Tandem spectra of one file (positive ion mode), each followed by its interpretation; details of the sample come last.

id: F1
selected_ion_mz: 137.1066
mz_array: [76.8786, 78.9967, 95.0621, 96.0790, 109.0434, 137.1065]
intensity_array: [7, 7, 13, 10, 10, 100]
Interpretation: Best ion formula, uncertain: C8H13N2+. tR 9.6 min.

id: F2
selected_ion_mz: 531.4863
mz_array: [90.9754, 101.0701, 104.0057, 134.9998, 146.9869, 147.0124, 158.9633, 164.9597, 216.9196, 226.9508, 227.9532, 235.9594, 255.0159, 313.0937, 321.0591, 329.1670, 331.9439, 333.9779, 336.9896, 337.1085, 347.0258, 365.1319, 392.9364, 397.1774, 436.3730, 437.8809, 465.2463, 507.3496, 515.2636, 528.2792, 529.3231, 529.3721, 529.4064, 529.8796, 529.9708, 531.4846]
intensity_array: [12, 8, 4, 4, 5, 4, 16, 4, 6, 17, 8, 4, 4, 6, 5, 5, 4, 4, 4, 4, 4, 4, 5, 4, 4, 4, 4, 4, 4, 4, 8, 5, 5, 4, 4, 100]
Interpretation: Composition C32H64N2NaO2+; not identified further. This ion alone may not settle the call. tR 9.6 min.

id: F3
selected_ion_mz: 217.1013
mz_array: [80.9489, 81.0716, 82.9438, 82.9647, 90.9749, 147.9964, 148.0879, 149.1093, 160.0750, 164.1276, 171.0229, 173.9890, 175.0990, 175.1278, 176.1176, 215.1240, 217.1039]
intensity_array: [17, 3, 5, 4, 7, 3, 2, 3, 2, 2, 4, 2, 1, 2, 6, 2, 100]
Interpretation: Reads as inorganic or metal-containing ion. This scan alone may not settle the call. tR 9.7 min.

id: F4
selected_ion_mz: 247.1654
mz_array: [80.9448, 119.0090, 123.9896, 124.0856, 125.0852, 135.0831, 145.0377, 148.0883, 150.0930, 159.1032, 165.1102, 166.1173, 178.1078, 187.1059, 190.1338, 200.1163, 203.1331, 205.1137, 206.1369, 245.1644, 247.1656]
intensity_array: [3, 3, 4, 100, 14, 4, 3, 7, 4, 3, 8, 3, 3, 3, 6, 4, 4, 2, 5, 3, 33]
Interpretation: Best ion formula, uncertain: C12H19N6+. This scan alone may not settle the call. tR 9.6 min.

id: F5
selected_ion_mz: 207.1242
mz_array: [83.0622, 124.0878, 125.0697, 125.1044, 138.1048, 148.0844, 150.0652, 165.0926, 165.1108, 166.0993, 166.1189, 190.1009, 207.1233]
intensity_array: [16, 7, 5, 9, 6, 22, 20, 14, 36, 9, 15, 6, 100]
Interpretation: Best ion formula, uncertain: C10H15N4O+. This scan alone may not settle the call. tR 9.5 min.

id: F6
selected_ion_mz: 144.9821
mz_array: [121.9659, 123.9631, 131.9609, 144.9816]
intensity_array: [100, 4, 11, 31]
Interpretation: Reads as inorganic or metal-containing ion. tR 9.6 min.

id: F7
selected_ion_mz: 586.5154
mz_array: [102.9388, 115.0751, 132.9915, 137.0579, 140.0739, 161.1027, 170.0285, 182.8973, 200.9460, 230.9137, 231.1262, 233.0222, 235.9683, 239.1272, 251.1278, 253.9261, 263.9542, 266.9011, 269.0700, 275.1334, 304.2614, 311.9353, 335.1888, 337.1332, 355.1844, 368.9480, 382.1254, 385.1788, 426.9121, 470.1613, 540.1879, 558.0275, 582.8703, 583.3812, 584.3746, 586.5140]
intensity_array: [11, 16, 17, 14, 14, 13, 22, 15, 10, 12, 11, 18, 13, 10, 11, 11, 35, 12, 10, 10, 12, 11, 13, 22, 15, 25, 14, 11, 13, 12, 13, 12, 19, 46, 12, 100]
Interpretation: Composition C36H69NNaO3+; not identified further. This ion alone may not settle the call. Some main peaks are unassigned, so the spectrum may be mixed. tR 9.8 min.

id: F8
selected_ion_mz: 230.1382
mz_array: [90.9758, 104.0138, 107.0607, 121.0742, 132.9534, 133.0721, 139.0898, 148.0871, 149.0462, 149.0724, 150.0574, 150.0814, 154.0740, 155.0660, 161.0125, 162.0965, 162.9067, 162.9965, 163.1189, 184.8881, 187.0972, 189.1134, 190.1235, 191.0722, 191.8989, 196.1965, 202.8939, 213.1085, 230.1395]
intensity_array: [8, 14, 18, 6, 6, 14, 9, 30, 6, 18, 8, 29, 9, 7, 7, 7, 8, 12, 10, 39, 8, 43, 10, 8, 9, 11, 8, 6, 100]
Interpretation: Best ion formula, uncertain: C12H16N5+. The call may need more than this one scan. tR 9.4 min.

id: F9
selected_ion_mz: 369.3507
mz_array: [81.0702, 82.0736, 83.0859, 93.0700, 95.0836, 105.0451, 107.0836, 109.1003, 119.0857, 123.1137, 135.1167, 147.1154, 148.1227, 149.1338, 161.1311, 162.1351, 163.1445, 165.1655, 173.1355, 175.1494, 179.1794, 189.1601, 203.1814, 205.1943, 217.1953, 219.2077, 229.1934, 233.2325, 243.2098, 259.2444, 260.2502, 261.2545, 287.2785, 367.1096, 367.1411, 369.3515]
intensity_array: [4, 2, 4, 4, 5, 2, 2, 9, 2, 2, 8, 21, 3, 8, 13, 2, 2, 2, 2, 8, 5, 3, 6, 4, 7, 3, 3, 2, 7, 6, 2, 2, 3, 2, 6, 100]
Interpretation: Composition C27H45+; not identified further. tR 9.5 min.

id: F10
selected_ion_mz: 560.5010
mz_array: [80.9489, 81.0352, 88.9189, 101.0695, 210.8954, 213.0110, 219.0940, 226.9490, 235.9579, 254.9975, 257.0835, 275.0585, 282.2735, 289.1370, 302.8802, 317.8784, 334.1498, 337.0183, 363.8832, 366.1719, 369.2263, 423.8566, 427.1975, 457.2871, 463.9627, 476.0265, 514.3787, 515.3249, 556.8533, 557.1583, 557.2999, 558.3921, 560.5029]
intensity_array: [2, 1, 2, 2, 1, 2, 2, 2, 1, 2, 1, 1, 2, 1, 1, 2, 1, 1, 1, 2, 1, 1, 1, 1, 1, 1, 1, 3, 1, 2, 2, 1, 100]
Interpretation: Best ion formula, uncertain: C36H66NO3+. This scan alone may not settle the call. tR 9.7 min.

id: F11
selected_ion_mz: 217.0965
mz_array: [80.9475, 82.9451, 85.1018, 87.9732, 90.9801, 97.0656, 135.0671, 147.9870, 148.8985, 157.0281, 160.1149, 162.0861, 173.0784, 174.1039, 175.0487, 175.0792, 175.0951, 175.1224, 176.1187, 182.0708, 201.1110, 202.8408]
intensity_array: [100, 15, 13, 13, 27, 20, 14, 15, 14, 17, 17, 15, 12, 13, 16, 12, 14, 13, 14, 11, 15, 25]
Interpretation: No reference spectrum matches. Formula: undetermined. Mass differences fit C3H6 to 175.0487. Fragments with one fitting formula: 97.0656 C6H9O+, 85.1018 C6H13+. tR 9.8 min.

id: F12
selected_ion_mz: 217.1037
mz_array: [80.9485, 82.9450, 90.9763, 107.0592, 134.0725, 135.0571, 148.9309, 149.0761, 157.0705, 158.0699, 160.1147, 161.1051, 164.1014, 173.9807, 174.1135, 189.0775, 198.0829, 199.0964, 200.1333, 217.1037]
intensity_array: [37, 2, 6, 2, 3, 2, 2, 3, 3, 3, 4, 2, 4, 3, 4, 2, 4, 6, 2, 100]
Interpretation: Reads as inorganic or metal-containing ion. This scan alone may not settle the call. tR 9.8 min.

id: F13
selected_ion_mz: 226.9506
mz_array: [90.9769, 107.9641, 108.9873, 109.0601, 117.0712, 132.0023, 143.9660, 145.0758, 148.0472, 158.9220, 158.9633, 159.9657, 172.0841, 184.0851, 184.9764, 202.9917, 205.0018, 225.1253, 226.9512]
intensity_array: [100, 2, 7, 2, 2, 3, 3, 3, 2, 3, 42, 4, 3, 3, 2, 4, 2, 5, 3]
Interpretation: Reads as salt cluster ion (C3HO4F3Na3+). This scan alone may not settle the call. tR 9.6 min.

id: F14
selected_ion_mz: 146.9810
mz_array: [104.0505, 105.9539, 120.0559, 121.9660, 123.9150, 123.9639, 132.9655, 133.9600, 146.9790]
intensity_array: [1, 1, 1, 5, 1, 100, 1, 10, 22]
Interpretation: Reads as inorganic or metal-containing ion. tR 9.4 min.

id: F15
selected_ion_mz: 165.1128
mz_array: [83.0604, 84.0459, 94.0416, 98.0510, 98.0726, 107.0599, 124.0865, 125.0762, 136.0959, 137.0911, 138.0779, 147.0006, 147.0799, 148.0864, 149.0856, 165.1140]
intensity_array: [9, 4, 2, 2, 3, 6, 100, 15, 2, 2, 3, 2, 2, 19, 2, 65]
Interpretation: Best ion formula, uncertain: C8H13N4+. This scan alone may not settle the call. tR 9.7 min.
Assigned peaks: m/z 165.1140 precursor | m/z 148.0864 C8H10N3+ (NH3 lost) | m/z 124.0865 C6H10N3+ (C2H3N lost) | m/z 107.0599 C6H7N2+ (C2H6N2 lost) | m/z 83.0604 C4H7N2+ (C4H6N2 lost)

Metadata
Species: Homo sapiens
Instrument: impact
Preparation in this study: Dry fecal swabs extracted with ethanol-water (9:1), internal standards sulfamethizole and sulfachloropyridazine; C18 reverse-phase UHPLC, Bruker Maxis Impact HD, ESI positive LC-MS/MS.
Clinical group: healthy
Time: day 2
Extract: ethanol-water (9:1)
Material: feces
Method: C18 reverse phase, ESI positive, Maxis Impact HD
Project: Malawi Legume Study
